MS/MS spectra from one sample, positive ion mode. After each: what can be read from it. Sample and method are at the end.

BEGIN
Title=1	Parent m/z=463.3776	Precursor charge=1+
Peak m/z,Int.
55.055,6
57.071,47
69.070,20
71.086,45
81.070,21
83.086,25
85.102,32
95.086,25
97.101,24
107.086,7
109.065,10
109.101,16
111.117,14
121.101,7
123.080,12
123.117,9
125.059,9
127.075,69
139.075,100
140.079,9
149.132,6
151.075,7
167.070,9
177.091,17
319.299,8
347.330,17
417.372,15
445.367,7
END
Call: Likely formula C29H50O4 ([M+H]+, ion C29H51O4+). Estimated probability 0.79. Retention time: 60.2 min.
Fragment ions: 55.055: C4H7+; 57.071: C4H9+; 69.070: C5H9+; 71.086: C5H11+; 81.070: C6H9+; 83.086: C6H11+; 85.102: C6H13+; 95.086: C7H11+; 97.101: C7H13+; 107.086: C8H11+; 109.065: C7H9O+; 109.101: C8H13+; 111.117: C8H15+; 121.101: C9H13+; 123.080: C8H11O+; 123.117: C9H15+; 125.059: C7H9O2+; 127.075: C7H11O2+; 139.075: C8H11O2+; 149.132: C11H17+; 151.075: C9H11O2+; 167.070: C9H11O3+; 177.091: C11H13O2+; 417.372: C28H49O2+ (CH2O2 lost)
Candidates for C29H50O4 [M+H]+, with the chance of each: CC1=C(CCC(C)(O)CCCC(C)CCCC(C)CCCC(C)C)C(=O)C2(C)OC2(C)C1=O (0.08); CC1=C2CCC(C)(CCCC(C)CCCC(C)CCCC(C)C)OC23OC3(C)C(C)(O)C1=O (0.06); CC1=C(C)C(=O)C2(CCC(C)(O)CCCC(C)CCCC(C)CCCC(C)C)OC2(C)C1=O (0.05); Alpha-Tocospiro A, CC(=O)C1(O)C(C)=C(C)C(=O)C12CCC(C)(CCCC(C)CCCC(C)CCCC(C)C)O2 (0.04); none of these (0.77)

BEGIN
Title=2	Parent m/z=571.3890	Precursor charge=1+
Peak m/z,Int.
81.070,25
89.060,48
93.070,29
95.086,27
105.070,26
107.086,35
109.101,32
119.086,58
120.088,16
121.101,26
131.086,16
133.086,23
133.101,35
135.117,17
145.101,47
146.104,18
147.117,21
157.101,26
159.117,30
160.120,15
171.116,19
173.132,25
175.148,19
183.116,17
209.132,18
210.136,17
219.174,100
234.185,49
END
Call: Small ions: 173.132 C13H17+, 159.117 C12H15+, 157.101 C12H13+, 147.117 C11H15+, 145.101 C11H13+, 135.117 C10H15+, 133.101 C10H13+, 133.086 C6H13O3+, 131.086 C10H11+, 121.101 C9H13+, 119.086 C9H11+, 109.101 C8H13+, 107.086 C8H11+, 105.070 C8H9+, 95.086 C7H11+, 93.070 C7H9+, 89.060 C4H9O2+, 81.070 C6H9+. Commonly read as 133.086 (polyethylene glycol unit), 89.060 (polyethylene glycol unit), though other structures fit. Retention time: 60.4 min.

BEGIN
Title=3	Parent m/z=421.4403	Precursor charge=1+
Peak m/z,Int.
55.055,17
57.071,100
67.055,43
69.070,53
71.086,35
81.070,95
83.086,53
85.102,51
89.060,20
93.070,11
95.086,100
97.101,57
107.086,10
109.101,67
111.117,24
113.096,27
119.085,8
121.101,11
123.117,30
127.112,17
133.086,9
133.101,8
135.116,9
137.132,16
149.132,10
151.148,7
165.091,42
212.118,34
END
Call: Small ions: 151.148 C11H19+, 137.132 C10H17+, 133.101 C10H13+, 133.086 C6H13O3+, 127.112 C8H15O+, 123.117 C9H15+, 121.101 C9H13+, 119.085 C9H11+, 113.096 C7H13O+, 111.117 C8H15+, 109.101 C8H13+, 107.086 C8H11+, 97.101 C7H13+, 95.086 C7H11+, 93.070 C7H9+, 89.060 C4H9O2+, 85.102 C6H13+, 83.086 C6H11+, 81.070 C6H9+, 71.086 C5H11+, 69.070 C5H9+. Commonly read as 89.060 (polyethylene glycol unit), though other structures fit. Retention time: 60.3 min.

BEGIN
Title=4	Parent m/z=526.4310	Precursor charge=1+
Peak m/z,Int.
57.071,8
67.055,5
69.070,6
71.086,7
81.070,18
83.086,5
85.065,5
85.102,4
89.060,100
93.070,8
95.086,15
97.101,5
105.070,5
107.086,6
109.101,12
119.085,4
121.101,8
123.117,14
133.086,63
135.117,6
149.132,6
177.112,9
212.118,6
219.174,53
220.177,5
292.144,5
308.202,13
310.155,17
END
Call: Best ion formula, uncertain: C27H60NO8+. This spectrum alone may not be enough to confirm it. Estimated probability 0.78. Retention time: 60.2 min.
Fragment ions: 57.071: C4H9+; 67.055: C5H7+; 69.070: C5H9+; 71.086: C5H11+; 81.070: C6H9+; 83.086: C6H11+; 85.065: C5H9O+; 85.102: C6H13+; 93.070: C7H9+; 95.086: C7H11+; 97.101: C7H13+; 105.070: C8H9+; 107.086: C8H11+; 109.101: C8H13+; 119.085: C9H11+; 121.101: C9H13+; 123.117: C9H15+; 135.117: C10H15+; 149.132: C11H17+; 219.174: C15H23O+
Candidates for C27H56O8 [M+NH4]+, with the chance of each: CCCCCCCCCCCCCOCCOCCOCCOCCOCCOCCOCCO (0.13); CC(C)CCCCCCCCCCOCCOCCOCCOCCOCCOCCOCCO (0.10); none of these (0.77)

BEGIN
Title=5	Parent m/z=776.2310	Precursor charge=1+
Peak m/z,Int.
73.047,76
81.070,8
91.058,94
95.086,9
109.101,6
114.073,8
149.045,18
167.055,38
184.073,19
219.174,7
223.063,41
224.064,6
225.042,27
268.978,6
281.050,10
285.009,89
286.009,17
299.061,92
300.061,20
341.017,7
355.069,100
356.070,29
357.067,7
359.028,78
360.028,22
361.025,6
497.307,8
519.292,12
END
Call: Small ions: 149.045 C5H9O5+, 109.101 C8H13+, 95.086 C7H11+, 81.070 C6H9+. Retention time: 60.4 min.

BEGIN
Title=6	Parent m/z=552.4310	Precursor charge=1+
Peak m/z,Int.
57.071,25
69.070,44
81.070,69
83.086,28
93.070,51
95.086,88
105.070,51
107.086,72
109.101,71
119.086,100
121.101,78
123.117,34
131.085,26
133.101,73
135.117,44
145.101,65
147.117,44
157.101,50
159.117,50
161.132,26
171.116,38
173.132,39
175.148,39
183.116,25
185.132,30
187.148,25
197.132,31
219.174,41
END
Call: Candidate ion formulas, none certain: C38H54N3+ (91% of fragment height). Small ions: 173.132 C13H17+, 161.132 C12H17+, 159.117 C12H15+, 157.101 C12H13+, 147.117 C11H15+, 145.101 C11H13+, 135.117 C10H15+, 133.101 C10H13+, 131.085 C10H11+, 123.117 C9H15+, 121.101 C9H13+, 119.086 C9H11+, 109.101 C8H13+, 107.086 C8H11+, 105.070 C8H9+, 95.086 C7H11+, 93.070 C7H9+, 83.086 C6H11+, 81.070 C6H9+. Retention time: 60.3 min.

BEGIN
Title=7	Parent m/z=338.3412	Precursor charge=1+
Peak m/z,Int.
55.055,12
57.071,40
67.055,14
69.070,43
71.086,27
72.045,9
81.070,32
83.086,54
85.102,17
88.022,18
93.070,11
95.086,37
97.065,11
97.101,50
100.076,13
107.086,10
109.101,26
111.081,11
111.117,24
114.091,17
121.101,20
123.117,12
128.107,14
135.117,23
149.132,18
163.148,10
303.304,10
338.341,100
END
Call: Likely the lipid FA 22:1 amide (C22H43NO, [M+H]+). Estimated probability 0.85. Retention time: 60.4 min.
Fragment ions: 55.055: C4H7+; 57.071: C4H9+; 67.055: C5H7+; 69.070: C5H9+; 71.086: C5H11+; 72.045: C3H6NO+; 81.070: C6H9+; 83.086: C6H11+; 85.102: C6H13+; 93.070: C7H9+; 95.086: C7H11+; 97.065: C6H9O+; 97.101: C7H13+; 100.076: C5H10NO+; 107.086: C8H11+; 109.101: C8H13+; 111.081: C7H11O+; 111.117: C8H15+; 114.091: C6H12NO+; 121.101: C9H13+; 123.117: C9H15+; 128.107: C7H14NO+; 135.117: C10H15+; 149.132: C11H17+; 163.148: C12H19+; 338.341: precursor

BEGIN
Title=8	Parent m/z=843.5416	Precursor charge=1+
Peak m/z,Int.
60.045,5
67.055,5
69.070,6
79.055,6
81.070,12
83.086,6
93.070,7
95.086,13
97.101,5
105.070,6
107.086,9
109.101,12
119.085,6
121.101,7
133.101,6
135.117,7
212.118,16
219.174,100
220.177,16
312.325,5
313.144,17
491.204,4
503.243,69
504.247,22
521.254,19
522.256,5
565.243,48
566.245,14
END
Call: Small ions: 135.117 C10H15+, 121.101 C9H13+, 119.085 C9H11+, 109.101 C8H13+, 107.086 C8H11+, 105.070 C8H9+, 95.086 C7H11+, 93.070 C7H9+, 83.086 C6H11+, 81.070 C6H9+, 79.055 C6H7+, 69.070 C5H9+. Retention time: 60.5 min.

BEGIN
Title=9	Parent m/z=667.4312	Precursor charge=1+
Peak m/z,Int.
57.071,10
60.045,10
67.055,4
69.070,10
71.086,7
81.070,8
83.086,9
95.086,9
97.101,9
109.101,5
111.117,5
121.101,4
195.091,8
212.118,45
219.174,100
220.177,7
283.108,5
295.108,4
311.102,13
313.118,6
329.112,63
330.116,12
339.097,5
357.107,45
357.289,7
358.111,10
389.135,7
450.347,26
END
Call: Small ions: 111.117 C8H15+, 109.101 C8H13+, 97.101 C7H13+, 95.086 C7H11+, 83.086 C6H11+, 81.070 C6H9+, 71.086 C5H11+, 69.070 C5H9+. Retention time: 60.1 min.

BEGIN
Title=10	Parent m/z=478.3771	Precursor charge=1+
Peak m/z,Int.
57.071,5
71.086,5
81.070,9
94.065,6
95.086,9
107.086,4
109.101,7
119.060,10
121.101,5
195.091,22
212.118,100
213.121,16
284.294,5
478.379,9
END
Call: Likely formula C31H47N3O ([M+H]+, ion C31H48N3O+). Estimated probability 0.90. Retention time: 60.0 min.
Fragment ions: 57.071: C4H9+; 71.086: C5H11+; 81.070: C6H9+; 94.065: C6H8N+; 95.086: C7H11+; 107.086: C8H11+; 109.101: C8H13+; 119.060: C7H7N2+; 121.101: C9H13+; 195.091: C13H11N2+; 212.118: C13H14N3+; 478.379: precursor
Candidates for C31H47N3O [M+H]+, with the chance of each: CCCCCCCCCCCCCCCCCC(=O)NC(=Nc1ccccc1)Nc1ccccc1 (in silico) (0.20); none of these (0.80)

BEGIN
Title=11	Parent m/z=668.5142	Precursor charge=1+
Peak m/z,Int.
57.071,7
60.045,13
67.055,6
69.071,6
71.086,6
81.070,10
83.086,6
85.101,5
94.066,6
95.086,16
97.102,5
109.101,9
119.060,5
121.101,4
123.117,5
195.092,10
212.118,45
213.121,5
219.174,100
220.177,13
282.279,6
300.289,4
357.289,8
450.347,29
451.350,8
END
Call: Small ions: 109.101 C8H13+, 95.086 C7H11+, 94.066 C6H8N+, 83.086 C6H11+, 81.070 C6H9+, 71.086 C5H11+, 67.055 C5H7+. Retention time: 60.6 min.

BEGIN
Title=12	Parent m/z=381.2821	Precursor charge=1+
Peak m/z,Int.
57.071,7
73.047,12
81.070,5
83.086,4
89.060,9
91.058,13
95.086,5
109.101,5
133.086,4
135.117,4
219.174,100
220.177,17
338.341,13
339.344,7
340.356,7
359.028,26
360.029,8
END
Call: Small ions: 89.060 C4H9O2+, 81.070 C6H9+. Retention time: 60.1 min.

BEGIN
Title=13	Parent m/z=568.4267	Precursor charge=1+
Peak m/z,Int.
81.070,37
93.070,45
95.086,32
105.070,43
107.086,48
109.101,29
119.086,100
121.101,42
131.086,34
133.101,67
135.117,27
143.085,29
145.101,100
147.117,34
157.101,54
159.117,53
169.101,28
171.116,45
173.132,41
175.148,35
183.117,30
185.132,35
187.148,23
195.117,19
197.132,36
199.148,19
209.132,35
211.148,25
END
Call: Small ions: 173.132 C13H17+, 169.101 C13H13+, 159.117 C12H15+, 157.101 C12H13+, 147.117 C11H15+, 145.101 C11H13+, 143.085 C11H11+, 135.117 C10H15+, 133.101 C10H13+, 131.086 C10H11+, 121.101 C9H13+, 119.086 C9H11+, 109.101 C8H13+, 107.086 C8H11+, 105.070 C8H9+, 95.086 C7H11+, 93.070 C7H9+, 81.070 C6H9+. Retention time: 59.9 min.

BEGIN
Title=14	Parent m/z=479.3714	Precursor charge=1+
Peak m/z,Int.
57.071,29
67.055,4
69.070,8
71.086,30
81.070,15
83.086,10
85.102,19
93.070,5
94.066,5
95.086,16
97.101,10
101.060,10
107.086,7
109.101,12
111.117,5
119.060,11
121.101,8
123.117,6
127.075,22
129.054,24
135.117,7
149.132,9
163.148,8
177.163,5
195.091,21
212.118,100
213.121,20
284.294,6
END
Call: Small ions: 135.117 C10H15+, 129.054 C6H9O3+, 127.075 C7H11O2+, 123.117 C9H15+, 121.101 C9H13+, 119.060 C7H7N2+, 111.117 C8H15+, 109.101 C8H13+, 107.086 C8H11+, 101.060 C5H9O2+, 97.101 C7H13+, 95.086 C7H11+, 94.066 C6H8N+, 85.102 C6H13+, 83.086 C6H11+, 81.070 C6H9+, 71.086 C5H11+. Retention time: 60.3 min.

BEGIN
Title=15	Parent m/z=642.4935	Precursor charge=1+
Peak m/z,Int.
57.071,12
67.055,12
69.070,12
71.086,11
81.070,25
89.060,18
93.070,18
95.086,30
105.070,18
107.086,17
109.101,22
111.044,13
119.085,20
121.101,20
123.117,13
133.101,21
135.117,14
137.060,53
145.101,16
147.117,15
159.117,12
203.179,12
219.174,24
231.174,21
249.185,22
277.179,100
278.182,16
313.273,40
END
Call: Best ion formula, uncertain: C36H68NO8+. This spectrum alone may not be enough to confirm it. Estimated probability 0.56. Retention time: 60.0 min.
Fragment ions: 57.071: C4H9+; 67.055: C5H7+; 69.070: C5H9+; 71.086: C5H11+; 81.070: C6H9+; 93.070: C7H9+; 95.086: C7H11+; 105.070: C8H9+; 107.086: C8H11+; 109.101: C8H13+; 111.044: C6H7O2+; 119.085: C9H11+; 121.101: C9H13+; 123.117: C9H15+; 133.101: C10H13+; 135.117: C10H15+; 137.060: C8H9O2+; 145.101: C11H13+; 147.117: C11H15+; 159.117: C12H15+; 203.179: C15H23+; 219.174: C15H23O+; 231.174: C16H23O+; 249.185: C16H25O2+; 277.179: C17H25O3+

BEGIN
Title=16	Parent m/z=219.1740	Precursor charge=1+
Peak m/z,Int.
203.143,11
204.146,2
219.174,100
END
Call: Likely formula C15H22O ([M+H]+, ion C15H23O+). A better scan would help confirm this. Estimated probability 0.79. Retention time: 60.0 min.
Fragment ions: 203.143: C14H19O+ (CH4 lost); 219.174: precursor
Candidates for C15H22O [M+H]+, with the chance of each: 3,5-Di-tert-butylbenzaldehyde, CC(C)(C)c1cc(C=O)cc(C(C)(C)C)c1 (0.14); 3,4,4a,8,8-pentamethyl-6,7-dihydro-5H-naphthalen-2-one, CC1=C(C)C2(C)CCCC(C)(C)C2=CC1=O (0.05); none of these (0.81)

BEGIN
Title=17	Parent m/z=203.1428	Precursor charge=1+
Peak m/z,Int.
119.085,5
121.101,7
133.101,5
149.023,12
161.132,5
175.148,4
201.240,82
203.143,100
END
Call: Best ion formula, uncertain: C14H19O+. Retention time: 60.0 min.

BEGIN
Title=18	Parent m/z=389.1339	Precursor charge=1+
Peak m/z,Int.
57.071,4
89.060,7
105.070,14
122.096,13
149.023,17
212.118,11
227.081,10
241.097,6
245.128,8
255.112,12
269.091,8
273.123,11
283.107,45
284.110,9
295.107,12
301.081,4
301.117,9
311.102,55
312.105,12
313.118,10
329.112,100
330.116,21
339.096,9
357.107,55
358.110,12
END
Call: Likely formula C19H20N2O7 ([M+H]+, ion C19H21N2O7+). Retention time: 60.3 min.

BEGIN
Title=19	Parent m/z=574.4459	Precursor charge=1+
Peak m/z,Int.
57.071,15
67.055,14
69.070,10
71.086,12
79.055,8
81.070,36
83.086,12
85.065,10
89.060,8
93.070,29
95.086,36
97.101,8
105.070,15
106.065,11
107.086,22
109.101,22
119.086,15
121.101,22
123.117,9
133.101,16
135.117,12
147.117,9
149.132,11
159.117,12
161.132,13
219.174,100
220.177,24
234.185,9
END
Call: Likely formula C35H56O5 ([M+NH4]+, ion C35H60NO5+). Estimated probability 0.78. Retention time: 60.2 min.
Fragment ions: 57.071: C4H9+; 67.055: C5H7+; 69.070: C5H9+; 71.086: C5H11+; 79.055: C6H7+; 81.070: C6H9+; 83.086: C6H11+; 85.065: C5H9O+; 93.070: C7H9+; 95.086: C7H11+; 97.101: C7H13+; 105.070: C8H9+; 107.086: C8H11+; 109.101: C8H13+; 119.086: C9H11+; 121.101: C9H13+; 123.117: C9H15+; 133.101: C10H13+; 135.117: C10H15+; 147.117: C11H15+; 149.132: C11H17+; 159.117: C12H15+; 161.132: C12H17+; 219.174: C15H23O+; 234.185: C15H24NO+

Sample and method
Organism: Nelumbo nucifera
MS platform: Q Exactive
Study design: Lotus leaf (Nelumbinis Folium) was analysed by LC-MS/MS for a GNPS molecular networking workshop.
Material: leaf
Method: Q Exactive
Data set: Workshop molecular network
